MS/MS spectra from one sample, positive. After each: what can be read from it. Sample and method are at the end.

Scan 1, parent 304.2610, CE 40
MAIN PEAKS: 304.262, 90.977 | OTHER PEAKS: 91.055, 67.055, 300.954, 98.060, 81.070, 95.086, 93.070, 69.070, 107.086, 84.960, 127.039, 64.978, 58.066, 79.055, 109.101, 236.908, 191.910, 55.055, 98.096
The ion is C18H35NNaO+. This ion alone may not settle the call. Eluted at 7.6 min.
Fragment ions: 304.262 precursor | 109.101 C8H13+ | 107.086 C8H11+ | 98.096 C6H12N+ | 98.060 C5H8NO+ | 95.086 C7H11+ | 93.070 C7H9+ | 91.055 C7H7+ | 81.070 C6H9+ | 79.055 C6H7+ | 69.070 C5H9+ | 67.055 C5H7+ | 58.066 C3H8N+ | 55.055 C4H7+

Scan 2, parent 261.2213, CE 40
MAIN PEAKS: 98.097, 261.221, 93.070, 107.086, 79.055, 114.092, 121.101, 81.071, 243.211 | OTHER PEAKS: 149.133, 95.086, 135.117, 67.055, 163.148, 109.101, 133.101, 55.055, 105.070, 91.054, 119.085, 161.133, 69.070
The ion is C18H29O+. The spectrum may be mixed. Eluted at 7.6 min.

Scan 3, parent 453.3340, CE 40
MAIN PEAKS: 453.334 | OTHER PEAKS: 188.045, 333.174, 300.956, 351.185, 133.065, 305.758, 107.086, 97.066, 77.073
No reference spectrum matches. Formula: undetermined. Low-mass fragments fit 107.086 C8H11+, 97.066 C6H9O+. Eluted at 7.6 min.

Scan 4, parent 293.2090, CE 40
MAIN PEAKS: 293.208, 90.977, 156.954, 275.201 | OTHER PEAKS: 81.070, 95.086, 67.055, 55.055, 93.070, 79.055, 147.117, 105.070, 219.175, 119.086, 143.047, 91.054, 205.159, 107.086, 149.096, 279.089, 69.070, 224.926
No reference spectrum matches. Formula: undetermined. Low-mass fragments fit 95.086 C7H11+, 93.070 C7H9+, 91.054 C7H7+, 81.070 C6H9+, 79.055 C6H7+, 69.070 C5H9+, 67.055 C5H7+, 55.055 C4H7+. Often a marker: 91.054 (benzyl or tropylium); isomers are possible. Eluted at 7.6 min.

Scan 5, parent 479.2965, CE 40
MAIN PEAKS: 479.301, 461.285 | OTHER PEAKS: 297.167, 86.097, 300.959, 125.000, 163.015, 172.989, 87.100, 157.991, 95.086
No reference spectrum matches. Formula: undetermined. Low-mass fragments fit 95.086 C7H11+, 86.097 C5H12N+. Often a marker: 86.097 (leucine or isoleucine immonium); isomers are possible. Eluted at 7.5 min.

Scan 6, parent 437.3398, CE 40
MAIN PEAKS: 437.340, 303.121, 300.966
The ion is C28H46NaO2+. This ion alone may not settle the call. The spectrum may be mixed. Eluted at 7.6 min.

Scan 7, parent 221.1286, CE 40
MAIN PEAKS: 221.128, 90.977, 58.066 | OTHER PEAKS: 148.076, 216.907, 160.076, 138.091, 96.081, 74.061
The ion is C12H17N2O2+. The spectrum may be mixed. Eluted at 7.6 min.

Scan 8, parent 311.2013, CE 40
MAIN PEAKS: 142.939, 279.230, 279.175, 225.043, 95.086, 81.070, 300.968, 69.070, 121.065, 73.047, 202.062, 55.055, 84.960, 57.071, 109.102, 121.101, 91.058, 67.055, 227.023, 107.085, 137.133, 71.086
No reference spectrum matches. Formula: undetermined. Mass differences fit CH4O to 279.175. Low-mass fragments fit 137.133 C10H17+, 121.101 C9H13+, 109.102 C8H13+, 107.085 C8H11+, 95.086 C7H11+, 81.070 C6H9+, 71.086 C5H11+, 69.070 C5H9+, 67.055 C5H7+, 57.071 C4H9+, 55.055 C4H7+. The spectrum may be mixed. Eluted at 7.6 min.

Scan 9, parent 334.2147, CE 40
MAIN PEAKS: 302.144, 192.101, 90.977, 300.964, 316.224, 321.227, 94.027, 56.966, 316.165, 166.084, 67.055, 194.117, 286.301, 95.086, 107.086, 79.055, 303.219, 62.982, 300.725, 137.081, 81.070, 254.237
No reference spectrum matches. Formula: undetermined. Low-mass fragments fit 107.086 C8H11+, 95.086 C7H11+, 81.070 C6H9+, 79.055 C6H7+, 67.055 C5H7+. Eluted at 7.6 min.

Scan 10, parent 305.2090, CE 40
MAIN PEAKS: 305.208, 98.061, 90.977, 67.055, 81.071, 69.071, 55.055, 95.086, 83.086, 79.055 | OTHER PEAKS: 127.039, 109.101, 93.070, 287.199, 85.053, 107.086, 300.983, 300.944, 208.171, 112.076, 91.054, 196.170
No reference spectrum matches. Formula: undetermined. Mass differences fit H2O to 287.199. Low-mass fragments fit 127.039 C6H7O3+, 109.101 C8H13+, 107.086 C8H11+, 98.061 C5H8NO+, 95.086 C7H11+, 93.070 C7H9+, 91.054 C7H7+, 83.086 C6H11+, 81.071 C6H9+, 79.055 C6H7+, 69.071 C5H9+, 67.055 C5H7+, 55.055 C4H7+. Eluted at 7.5 min.

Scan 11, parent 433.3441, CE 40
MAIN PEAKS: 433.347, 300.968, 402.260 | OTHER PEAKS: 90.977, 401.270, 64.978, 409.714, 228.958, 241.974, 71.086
Ion formula probably C29H46NaO+. This ion alone may not settle the call. Eluted at 7.6 min.

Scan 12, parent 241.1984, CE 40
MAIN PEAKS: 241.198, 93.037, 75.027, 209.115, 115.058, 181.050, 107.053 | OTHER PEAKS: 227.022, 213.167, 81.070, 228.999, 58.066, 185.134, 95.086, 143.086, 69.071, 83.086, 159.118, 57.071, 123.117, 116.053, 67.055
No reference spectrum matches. Formula: undetermined. Low-mass fragments fit 95.086 C7H11+, 81.070 C6H9+. The spectrum may be mixed. Eluted at 7.6 min.

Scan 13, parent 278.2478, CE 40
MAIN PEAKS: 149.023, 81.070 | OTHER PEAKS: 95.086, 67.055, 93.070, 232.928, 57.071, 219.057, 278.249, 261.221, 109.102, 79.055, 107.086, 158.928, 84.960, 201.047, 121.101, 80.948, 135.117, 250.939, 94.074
Ion formula probably C18H32NO+. Some main peaks are unassigned, so the spectrum may be mixed. The spectrum may be mixed. Eluted at 7.6 min.

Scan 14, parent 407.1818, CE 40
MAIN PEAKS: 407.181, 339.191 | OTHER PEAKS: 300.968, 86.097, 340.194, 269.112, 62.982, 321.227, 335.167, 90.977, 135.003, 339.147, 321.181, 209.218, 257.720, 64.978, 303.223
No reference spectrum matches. Ranked ion formulas (unconfirmed): C20H27N2O7+, score 0.21. Low-mass fragments fit 86.097 C5H12N+. Eluted at 7.5 min.

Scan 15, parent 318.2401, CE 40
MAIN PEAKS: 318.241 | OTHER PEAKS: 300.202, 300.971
Ion formula probably C18H33NNaO2+. This ion alone may not settle the call. Eluted at 7.6 min.

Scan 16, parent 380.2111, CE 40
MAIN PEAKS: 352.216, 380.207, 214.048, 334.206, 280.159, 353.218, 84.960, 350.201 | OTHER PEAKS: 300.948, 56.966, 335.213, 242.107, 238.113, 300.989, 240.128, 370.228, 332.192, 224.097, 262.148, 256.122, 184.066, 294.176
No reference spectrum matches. Formula: undetermined. Mass differences fit CO to 352.216, CH2O to 350.201, CH2O2 to 334.206. Eluted at 7.6 min.

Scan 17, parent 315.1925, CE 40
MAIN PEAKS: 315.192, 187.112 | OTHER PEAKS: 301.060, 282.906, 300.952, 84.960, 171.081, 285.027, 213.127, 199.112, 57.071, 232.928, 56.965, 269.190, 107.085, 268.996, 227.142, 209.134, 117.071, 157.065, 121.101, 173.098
Ion formula probably C18H28NaO3+. This ion alone may not settle the call. Eluted at 7.6 min.
Fragment ions: 315.192 precursor | 227.142 C14H20NaO+ (C4H8O2 lost) | 213.127 C15H17O+ | 209.134 C16H17+ | 187.112 C13H15O+ | 171.081 C12H11O+ | 157.065 C11H9O+ | 121.101 C9H13+ | 117.071 C9H9+ | 107.085 C8H11+ | 57.071 C4H9+

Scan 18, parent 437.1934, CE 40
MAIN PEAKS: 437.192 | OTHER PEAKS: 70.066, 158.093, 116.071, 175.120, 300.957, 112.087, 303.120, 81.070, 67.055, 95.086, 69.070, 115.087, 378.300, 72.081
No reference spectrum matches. Ranked ion formulas (unconfirmed): C22H25N6O4+, score 0.35. Low-mass fragments fit 158.093 C6H12N3O2+, 116.071 C5H10NO2+, 115.087 C5H11N2O+, 112.087 C5H10N3+, 95.086 C7H11+, 81.070 C6H9+, 72.081 C4H10N+, 70.066 C4H8N+, 69.070 C5H9+, 67.055 C5H7+. Often a marker: 70.066 (proline immonium); isomers are possible. Eluted at 7.6 min.

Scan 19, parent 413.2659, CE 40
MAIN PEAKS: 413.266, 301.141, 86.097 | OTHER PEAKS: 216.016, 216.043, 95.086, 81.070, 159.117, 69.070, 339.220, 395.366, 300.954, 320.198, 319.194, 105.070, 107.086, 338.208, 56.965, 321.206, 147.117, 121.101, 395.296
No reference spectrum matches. Formula: undetermined. Low-mass fragments fit 159.117 C12H15+, 147.117 C11H15+, 121.101 C9H13+, 107.086 C8H11+, 105.070 C8H9+, 95.086 C7H11+, 86.097 C5H12N+, 81.070 C6H9+, 69.070 C5H9+. Often a marker: 86.097 (leucine or isoleucine immonium); isomers are possible. The spectrum may be mixed. Eluted at 7.6 min.

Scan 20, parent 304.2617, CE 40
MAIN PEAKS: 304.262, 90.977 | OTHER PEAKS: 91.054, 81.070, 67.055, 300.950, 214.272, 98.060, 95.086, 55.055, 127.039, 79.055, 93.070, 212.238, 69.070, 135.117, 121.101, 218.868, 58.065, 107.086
Ion formula probably C18H35NNaO+. This ion alone may not settle the call. Eluted at 7.6 min.
Fragment ions: 304.262 precursor | 212.238 C14H30N+ (C4H5NaO lost) | 135.117 C10H15+ | 121.101 C9H13+ | 107.086 C8H11+ | 98.060 C5H8NO+ | 95.086 C7H11+ | 93.070 C7H9+ | 91.054 C7H7+ | 81.070 C6H9+ | 79.055 C6H7+ | 69.070 C5H9+ | 67.055 C5H7+ | 58.065 C3H8N+ | 55.055 C4H7+

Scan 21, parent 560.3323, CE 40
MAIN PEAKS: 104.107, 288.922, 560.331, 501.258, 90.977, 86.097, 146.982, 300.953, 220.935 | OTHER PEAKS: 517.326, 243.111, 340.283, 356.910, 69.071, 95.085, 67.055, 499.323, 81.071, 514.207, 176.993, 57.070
Tentatively the lipid LPC 18:1;O (C26H52NO8P, [M+Na]+). Eluted at 7.6 min.
Fragment ions: 560.331 precursor | 517.326 C25H51NaO7P+ (HNCO lost) | 501.258 C23H43NaO8P+ (C3H9N lost) | 340.283 C18H39NNaO3+ | 146.982 C2H5NaO4P+ | 104.107 C5H14NO+ | 95.085 C7H11+ | 86.097 C5H12N+ | 69.071 C5H9+

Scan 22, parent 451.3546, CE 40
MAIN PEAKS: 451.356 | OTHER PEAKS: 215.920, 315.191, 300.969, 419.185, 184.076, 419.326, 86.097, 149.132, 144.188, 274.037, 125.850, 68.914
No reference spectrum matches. Formula: undetermined. Low-mass fragments fit 149.132 C11H17+, 86.097 C5H12N+. Eluted at 7.6 min.

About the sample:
Species: Triticum aestivum
Mass spectrometer: Thermo Q Exactive HF-X Orbitrap
Sample: material: grain; extract: 80% methanol; strain: Zhengmai 7698; method: positive polarity, C18; sample source: wheat grains; chromatography: Reversed phase; Thermo Hypersil GOLD C18 (100 x 2.1mm, 1.9um)
Project: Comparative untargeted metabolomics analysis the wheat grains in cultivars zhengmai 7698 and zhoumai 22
